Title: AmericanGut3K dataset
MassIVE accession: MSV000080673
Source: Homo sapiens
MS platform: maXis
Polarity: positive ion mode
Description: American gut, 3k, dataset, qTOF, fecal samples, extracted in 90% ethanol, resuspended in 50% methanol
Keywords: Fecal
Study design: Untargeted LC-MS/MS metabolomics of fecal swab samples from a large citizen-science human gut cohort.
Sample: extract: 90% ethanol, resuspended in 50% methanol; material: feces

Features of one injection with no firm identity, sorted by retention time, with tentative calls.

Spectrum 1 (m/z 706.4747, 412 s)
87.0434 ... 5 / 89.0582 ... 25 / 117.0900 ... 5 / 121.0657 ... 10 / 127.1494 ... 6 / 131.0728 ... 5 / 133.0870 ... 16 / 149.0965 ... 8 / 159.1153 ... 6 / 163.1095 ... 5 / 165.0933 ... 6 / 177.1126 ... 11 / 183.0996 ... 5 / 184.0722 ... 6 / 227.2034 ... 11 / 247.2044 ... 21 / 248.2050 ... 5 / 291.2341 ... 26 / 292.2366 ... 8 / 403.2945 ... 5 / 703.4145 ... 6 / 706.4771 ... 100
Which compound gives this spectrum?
Ion formula probably C36H68NO12+. The call may need more than this one scan.

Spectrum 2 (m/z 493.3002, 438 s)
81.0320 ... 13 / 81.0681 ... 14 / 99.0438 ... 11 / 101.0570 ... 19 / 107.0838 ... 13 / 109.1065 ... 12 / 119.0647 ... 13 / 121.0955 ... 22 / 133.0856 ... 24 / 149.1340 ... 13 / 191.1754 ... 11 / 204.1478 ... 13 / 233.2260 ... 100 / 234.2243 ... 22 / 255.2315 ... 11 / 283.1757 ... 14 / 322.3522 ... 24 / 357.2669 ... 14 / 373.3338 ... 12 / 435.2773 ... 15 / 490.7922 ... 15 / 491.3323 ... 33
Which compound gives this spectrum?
Unknown.

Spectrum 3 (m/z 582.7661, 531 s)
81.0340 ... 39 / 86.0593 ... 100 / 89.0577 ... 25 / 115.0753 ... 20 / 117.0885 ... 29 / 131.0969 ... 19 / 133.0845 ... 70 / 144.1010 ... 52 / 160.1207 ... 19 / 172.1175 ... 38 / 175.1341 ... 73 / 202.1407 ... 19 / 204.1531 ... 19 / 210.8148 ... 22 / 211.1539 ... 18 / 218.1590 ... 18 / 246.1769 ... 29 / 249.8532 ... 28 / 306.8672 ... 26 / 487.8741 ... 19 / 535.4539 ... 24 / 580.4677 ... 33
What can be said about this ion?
By mass alone: 86.0593 C4H8NO+, 81.0340 C5H5O+.

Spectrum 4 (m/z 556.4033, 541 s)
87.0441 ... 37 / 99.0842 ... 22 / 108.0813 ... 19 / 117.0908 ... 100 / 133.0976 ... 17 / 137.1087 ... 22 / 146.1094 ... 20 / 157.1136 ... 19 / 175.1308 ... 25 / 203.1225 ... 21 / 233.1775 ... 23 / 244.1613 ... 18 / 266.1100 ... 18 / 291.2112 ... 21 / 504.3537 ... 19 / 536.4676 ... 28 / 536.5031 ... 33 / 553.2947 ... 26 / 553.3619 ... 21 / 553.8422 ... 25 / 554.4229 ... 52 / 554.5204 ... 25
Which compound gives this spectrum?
By mass alone: 108.0813 C7H10N+, 87.0441 C4H7O2+.

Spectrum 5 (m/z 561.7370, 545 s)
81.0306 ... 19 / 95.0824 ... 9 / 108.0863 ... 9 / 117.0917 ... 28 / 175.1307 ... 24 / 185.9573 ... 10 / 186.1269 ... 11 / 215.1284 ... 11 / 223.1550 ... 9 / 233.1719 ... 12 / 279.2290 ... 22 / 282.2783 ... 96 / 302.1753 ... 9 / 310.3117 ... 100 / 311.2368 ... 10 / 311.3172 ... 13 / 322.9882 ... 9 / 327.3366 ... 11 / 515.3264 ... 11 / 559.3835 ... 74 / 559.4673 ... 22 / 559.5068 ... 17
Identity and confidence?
By mass alone: 117.0917 C6H13O2+.
